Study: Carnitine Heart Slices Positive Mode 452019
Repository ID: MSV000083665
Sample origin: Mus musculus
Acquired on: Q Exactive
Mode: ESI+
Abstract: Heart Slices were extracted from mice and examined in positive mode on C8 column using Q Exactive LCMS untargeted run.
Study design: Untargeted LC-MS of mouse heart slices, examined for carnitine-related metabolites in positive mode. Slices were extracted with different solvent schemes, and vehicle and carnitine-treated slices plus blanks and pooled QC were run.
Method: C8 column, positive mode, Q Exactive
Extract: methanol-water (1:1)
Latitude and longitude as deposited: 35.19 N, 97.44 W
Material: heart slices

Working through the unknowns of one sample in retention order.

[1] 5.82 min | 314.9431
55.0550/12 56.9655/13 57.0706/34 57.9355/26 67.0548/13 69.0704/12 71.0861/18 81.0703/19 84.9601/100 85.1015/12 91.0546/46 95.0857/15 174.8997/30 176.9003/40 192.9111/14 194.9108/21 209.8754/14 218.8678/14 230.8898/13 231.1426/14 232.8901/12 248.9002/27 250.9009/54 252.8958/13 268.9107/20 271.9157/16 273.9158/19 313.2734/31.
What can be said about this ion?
By mass alone: 95.0857 C7H11+, 91.0546 C7H7+, 85.1015 C6H13+, 81.0703 C6H9+, 71.0861 C5H11+, 69.0704 C5H9+, 67.0548 C5H7+, 57.0706 C4H9+, 55.0550 C4H7+.

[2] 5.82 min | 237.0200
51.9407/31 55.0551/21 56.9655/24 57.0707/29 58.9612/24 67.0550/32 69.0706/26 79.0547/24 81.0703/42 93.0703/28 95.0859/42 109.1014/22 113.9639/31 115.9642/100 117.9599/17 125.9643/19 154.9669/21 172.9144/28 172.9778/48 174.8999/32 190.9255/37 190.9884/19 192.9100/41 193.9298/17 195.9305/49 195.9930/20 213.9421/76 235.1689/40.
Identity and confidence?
Reads as inorganic or metal-containing ion. A better scan would help confirm this.

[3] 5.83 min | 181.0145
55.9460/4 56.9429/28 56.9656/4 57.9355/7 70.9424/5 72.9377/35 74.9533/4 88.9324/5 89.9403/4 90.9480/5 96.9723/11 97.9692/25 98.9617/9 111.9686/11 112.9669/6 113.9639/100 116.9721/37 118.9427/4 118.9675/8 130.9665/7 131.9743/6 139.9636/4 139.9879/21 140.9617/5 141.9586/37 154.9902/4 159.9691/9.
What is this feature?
Reads as inorganic or metal-containing ion.

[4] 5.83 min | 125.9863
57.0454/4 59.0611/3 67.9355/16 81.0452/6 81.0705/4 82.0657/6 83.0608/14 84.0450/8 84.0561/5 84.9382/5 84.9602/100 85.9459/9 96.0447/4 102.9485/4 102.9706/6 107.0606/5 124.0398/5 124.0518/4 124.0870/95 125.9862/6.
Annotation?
No annotation.

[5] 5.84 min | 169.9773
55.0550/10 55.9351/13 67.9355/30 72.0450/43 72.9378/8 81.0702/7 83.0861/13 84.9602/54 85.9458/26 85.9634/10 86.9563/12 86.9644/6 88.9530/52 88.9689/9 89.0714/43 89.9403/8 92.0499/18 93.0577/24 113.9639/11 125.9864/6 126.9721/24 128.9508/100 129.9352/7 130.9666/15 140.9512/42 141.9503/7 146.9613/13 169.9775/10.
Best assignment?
Reads as inorganic or metal-containing ion.

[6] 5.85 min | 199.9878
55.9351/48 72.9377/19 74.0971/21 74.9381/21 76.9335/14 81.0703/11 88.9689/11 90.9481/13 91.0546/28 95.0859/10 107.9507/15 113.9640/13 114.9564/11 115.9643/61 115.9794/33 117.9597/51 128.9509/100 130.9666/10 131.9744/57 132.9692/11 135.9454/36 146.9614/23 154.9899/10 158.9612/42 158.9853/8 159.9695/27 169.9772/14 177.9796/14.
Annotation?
Reads as inorganic or metal-containing ion.

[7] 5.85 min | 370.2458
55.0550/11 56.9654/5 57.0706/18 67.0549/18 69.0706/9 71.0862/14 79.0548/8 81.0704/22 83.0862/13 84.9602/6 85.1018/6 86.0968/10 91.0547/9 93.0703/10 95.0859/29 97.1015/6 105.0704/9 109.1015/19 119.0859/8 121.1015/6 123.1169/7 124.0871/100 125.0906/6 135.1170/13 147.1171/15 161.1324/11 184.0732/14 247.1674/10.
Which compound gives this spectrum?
By mass alone: 161.1324 C12H17+, 147.1171 C11H15+, 135.1170 C10H15+, 124.0871 C6H10N3+, 123.1169 C9H15+, 121.1015 C9H13+, 119.0859 C9H11+, 109.1015 C8H13+, 105.0704 C8H9+, 97.1015 C7H13+, 95.0859 C7H11+, 93.0703 C7H9+, 91.0547 C7H7+, 86.0968 C5H12N+, 85.1018 C6H13+, 83.0862 C6H11+, 81.0704 C6H9+, 79.0548 C6H7+, 71.0862 C5H11+, 69.0706 C5H9+, 67.0549 C5H7+, 57.0706 C4H9+, 55.0550 C4H7+.

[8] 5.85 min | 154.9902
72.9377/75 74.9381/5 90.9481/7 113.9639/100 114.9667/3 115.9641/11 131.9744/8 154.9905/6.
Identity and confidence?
Reads as inorganic or metal-containing ion.

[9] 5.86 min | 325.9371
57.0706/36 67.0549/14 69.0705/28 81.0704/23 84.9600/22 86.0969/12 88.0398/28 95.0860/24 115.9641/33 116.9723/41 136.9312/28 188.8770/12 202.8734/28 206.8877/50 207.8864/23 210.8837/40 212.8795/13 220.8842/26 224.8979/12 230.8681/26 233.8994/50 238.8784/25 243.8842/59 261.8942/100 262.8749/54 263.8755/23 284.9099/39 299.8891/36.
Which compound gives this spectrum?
Reads as inorganic or metal-containing ion.

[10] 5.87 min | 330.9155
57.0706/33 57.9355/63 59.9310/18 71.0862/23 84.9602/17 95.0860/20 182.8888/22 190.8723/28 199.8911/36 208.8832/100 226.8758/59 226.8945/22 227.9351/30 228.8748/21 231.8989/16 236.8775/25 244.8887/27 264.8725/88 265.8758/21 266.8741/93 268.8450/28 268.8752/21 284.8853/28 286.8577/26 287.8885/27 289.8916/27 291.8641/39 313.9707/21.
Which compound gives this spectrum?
Reads as inorganic or metal-containing ion.

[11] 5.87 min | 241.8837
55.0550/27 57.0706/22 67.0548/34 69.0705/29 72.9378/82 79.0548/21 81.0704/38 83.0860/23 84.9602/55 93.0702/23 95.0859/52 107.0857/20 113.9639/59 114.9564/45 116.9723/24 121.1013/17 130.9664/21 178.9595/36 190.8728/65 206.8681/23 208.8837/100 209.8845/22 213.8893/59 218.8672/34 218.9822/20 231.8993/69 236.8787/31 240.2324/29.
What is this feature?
Mass differences fit CO to 213.8893.

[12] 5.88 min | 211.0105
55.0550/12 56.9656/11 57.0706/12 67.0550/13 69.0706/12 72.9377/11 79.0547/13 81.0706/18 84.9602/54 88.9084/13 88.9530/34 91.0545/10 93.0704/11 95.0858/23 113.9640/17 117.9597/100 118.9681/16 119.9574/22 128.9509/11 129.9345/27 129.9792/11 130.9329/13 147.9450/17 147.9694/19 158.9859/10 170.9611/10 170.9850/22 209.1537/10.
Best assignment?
Reads as inorganic or metal-containing ion.

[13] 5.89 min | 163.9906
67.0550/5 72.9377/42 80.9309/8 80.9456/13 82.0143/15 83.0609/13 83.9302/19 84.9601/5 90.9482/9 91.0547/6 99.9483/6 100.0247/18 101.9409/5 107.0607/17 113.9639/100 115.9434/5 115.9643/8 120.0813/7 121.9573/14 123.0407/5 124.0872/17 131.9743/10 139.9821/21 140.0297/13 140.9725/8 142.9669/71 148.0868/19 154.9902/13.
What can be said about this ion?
Likely iron adduct ion: FeC5H6N3+.

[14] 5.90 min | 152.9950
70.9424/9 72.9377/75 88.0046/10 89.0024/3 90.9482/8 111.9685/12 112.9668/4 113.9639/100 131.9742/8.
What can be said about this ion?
Reads as inorganic or metal-containing ion.

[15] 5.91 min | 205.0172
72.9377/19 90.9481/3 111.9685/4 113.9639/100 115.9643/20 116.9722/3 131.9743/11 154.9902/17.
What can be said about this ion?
Reads as inorganic or metal-containing ion.

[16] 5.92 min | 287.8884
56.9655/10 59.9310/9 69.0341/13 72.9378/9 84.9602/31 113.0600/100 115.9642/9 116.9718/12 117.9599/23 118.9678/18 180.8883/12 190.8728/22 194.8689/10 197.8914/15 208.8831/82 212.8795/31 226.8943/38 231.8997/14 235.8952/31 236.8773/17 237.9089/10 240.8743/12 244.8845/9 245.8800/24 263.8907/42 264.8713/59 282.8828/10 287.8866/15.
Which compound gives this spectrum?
Reads as inorganic or metal-containing ion.

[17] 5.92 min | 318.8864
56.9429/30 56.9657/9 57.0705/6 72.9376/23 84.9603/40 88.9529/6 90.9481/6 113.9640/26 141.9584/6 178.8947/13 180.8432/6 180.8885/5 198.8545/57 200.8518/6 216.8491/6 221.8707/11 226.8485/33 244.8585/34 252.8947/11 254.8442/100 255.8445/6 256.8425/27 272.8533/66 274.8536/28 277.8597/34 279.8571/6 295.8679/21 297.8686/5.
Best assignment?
Reads as inorganic or metal-containing ion.

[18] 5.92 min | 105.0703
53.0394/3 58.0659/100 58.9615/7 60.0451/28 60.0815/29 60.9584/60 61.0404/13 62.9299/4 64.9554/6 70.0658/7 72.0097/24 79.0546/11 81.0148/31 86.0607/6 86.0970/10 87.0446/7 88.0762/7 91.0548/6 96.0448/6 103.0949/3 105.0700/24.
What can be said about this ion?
Best ion formula, uncertain: C8H9+. A better scan would help confirm this. Some main peaks are unassigned, so the spectrum may be mixed.

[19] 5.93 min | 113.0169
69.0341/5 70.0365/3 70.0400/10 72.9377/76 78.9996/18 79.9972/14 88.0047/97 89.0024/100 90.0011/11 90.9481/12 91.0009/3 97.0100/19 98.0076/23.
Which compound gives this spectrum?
No confident match or formula.
